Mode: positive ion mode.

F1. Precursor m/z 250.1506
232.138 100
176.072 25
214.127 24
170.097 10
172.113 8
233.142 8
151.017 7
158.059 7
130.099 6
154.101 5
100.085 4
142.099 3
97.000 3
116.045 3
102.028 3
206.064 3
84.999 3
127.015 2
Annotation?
Mass differences fit H2O to 232.138. RT = 0.5 min

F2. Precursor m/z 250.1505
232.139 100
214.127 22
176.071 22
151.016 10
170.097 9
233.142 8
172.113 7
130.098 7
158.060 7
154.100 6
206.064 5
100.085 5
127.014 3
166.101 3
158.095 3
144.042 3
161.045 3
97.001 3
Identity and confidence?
Mass differences fit H2O to 232.139. RT = 0.5 min

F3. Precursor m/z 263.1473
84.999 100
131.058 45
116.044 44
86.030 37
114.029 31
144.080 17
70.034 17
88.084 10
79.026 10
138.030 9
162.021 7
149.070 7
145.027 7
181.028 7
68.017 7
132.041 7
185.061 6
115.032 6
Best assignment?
No confident match or formula. RT = 0.5 min

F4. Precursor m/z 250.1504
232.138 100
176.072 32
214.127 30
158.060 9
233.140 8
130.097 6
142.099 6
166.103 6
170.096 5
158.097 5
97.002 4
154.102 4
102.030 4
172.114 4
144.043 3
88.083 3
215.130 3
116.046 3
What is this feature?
Mass differences fit H2O to 232.138. Small ions: 130.097 C5H12N3O+. RT = 0.6 min

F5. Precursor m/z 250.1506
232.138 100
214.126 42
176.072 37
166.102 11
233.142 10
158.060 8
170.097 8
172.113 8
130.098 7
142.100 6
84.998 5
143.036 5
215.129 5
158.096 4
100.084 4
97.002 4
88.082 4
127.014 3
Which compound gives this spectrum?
Unknown. RT = 0.6 min

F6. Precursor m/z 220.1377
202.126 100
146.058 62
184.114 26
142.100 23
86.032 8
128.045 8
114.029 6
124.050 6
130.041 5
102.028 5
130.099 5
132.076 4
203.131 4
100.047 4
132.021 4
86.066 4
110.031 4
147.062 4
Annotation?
Mass differences fit H2O to 202.126. RT = 0.6 min

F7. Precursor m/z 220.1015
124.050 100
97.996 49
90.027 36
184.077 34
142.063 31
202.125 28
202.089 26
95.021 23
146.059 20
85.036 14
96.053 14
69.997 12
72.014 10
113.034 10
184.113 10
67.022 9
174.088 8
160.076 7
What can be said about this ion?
Mass differences fit H2O to 202.089. RT = 0.7 min

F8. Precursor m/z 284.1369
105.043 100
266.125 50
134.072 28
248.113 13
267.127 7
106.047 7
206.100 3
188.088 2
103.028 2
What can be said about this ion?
Mass differences fit H2O to 266.125. Tentative formulas, best first: C14H19N3NaO2+, score 0.10. RT = 0.8 min

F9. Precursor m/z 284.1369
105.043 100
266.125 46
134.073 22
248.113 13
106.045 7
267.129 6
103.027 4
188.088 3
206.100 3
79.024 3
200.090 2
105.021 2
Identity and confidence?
Mass differences fit H2O to 266.125. RT = 0.8 min

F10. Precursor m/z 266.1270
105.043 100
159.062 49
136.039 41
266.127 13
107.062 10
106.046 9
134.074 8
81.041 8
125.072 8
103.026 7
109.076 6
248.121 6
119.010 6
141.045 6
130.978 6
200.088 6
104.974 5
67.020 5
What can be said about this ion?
Small ions: 141.045 C9H5N2+, 109.076 C6H9N2+. RT = 0.8 min

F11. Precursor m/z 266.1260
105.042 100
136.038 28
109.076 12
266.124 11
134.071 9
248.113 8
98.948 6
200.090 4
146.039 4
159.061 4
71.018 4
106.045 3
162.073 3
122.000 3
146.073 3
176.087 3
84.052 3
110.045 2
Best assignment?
Small ions: 109.076 C6H9N2+. Tentative formulas, best first: C11H16N5O3+, score 0.14. RT = 0.9 min

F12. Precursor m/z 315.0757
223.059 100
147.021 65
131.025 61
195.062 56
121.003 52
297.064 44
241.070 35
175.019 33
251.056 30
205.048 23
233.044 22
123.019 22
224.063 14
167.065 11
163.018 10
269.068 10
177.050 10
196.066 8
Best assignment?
Mass differences fit H2O to 297.064. Small ions: 123.019 C5H3N2O2+. Tentative formulas, best first: C12H16N2O6P+, score 0.28. RT = 1.1 min

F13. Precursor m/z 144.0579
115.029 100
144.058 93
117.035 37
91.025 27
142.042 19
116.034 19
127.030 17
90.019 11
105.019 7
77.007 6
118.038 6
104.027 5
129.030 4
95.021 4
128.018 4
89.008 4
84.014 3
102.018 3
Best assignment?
Mass differences fit NH3 to 127.030. RT = 1.2 min

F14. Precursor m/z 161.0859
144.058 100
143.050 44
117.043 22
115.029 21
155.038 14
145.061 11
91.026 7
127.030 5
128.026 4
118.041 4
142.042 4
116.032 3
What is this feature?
Probably not a sample metabolite as such: calcium adduct ion, CaC6H17O2+. RT = 1.3 min

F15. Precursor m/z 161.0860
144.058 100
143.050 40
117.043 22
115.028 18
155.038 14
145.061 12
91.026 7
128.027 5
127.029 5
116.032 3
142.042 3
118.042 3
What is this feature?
Probably not a sample metabolite as such: calcium adduct ion, CaC6H17O2+. RT = 1.3 min

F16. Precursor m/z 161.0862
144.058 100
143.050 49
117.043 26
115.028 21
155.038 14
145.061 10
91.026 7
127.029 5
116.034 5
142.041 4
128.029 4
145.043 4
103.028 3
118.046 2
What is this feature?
Probably not a sample metabolite as such: calcium adduct ion, CaC6H17O2+. RT = 1.4 min

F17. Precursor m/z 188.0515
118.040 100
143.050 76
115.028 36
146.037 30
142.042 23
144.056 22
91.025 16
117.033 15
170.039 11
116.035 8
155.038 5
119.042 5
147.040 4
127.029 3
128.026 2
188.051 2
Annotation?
No annotation. RT = 1.4 min

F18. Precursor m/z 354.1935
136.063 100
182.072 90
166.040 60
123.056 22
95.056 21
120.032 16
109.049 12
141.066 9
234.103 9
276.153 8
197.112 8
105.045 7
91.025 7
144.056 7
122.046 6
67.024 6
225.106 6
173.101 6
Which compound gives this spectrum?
Small ions: 141.066 C6H9N2O2+, 109.049 C3H9O4+, 105.045 C6H5N2+. Tentative formulas, best first: C19H24N5O2+, score 0.30. RT = 2.3 min

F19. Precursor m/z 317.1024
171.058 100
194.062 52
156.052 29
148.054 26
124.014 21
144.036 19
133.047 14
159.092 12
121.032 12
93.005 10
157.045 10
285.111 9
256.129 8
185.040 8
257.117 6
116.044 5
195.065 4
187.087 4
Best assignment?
Best ion formula, uncertain: C17H17O6+. This scan alone may not settle the call. Much of the strong signal is not assigned to this ion. RT = 2.3 min

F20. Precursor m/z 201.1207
186.096 100 C9H12F2N2+•
130.041 38
171.072 29
144.058 10
185.087 9
187.099 8
143.050 7
131.045 4
156.056 4
172.075 4
Identity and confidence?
Best ion formula, uncertain: C10H15F2N2+. RT = 2.4 min

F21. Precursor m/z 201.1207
186.096 100 C9H12F2N2+•
130.040 49
171.071 33
185.088 11 C9H11F2N2+ loss of CH4
144.058 11
187.099 7
143.050 7
145.067 6
176.959 3
154.044 3
156.055 3
131.047 3
158.947 2
172.075 2
155.051 2
Identity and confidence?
Best ion formula, uncertain: C10H15F2N2+. RT = 2.4 min

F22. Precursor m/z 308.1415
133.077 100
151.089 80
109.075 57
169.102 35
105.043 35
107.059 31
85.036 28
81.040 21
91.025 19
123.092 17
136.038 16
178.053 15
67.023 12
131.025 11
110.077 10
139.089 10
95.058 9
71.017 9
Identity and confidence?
Small ions: 169.102 C13H13+, 123.092 C7H11N2+. RT = 2.7 min

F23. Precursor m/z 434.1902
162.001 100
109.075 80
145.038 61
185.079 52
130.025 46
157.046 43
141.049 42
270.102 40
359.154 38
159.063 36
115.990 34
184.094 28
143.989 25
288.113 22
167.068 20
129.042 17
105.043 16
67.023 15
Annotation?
Small ions: 109.075 C6H9N2+. RT = 2.9 min

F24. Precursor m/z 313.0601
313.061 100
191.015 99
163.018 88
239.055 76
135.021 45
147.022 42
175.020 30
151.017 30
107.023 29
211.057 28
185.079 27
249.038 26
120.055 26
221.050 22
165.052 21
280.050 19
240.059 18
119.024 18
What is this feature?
Small ions: 120.055 C6H6N3+. RT = 2.9 min

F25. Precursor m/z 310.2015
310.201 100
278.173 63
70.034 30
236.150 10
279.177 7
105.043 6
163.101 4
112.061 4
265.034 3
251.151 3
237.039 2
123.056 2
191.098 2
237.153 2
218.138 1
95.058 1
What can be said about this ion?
Best ion formula, uncertain: C17H28NO4+. This scan alone may not settle the call. RT = 3.2 min

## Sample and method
Source given for the study: Several mushrooms species
Mass spectrometer: impact HD
Study design: Wild mushroom fruiting bodies collected at a regional mushroom festival were profiled by untargeted LC-MS/MS to catalogue their metabolites. Samples are many different species with no treatment groups; blanks and QC runs are included.
Sample metadata: extract: methanol; material: mushroom fruiting body tissue; setting: wild collected, mushroom festival, rural
Title: Mount Pisgah Mushrooms 2019 Samples
